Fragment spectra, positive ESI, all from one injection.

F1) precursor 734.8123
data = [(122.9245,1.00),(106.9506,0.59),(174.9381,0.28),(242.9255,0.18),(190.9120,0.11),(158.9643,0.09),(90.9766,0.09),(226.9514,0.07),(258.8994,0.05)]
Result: Probably not a sample metabolite as such: salt cluster ion, C10H10O20Na9K2+. tR 717 s.

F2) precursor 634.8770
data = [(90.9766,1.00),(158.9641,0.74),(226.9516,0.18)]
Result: Probably not a sample metabolite as such: salt cluster ion, C9H9O18Na10+. tR 718 s.

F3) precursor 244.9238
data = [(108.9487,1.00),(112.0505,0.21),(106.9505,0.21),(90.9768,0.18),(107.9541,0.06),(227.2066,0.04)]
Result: Reads as inorganic or metal-containing ion. tR 717 s.

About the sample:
Sample origin: Mus musculus
Preparation in this study: Untargeted LC-MS/MS in positive mode with inclusion-list MS2; plasma and retina extracts from newborn mice.
Study design: Study of how hypoxia-inducible factor 1 mediated protection against oxygen-induced retinopathy in newborn mice involves serine and 1-carbon metabolism. Untargeted metabolite profiling compares mice given a hypoxia mimetic with controls, in plasma and retina.
Method: positive mode LC-MS/MS
Dataset: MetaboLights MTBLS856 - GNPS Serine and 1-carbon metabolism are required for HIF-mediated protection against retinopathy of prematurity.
Tags: GNPS Metabolomics MetaboLights
Accession: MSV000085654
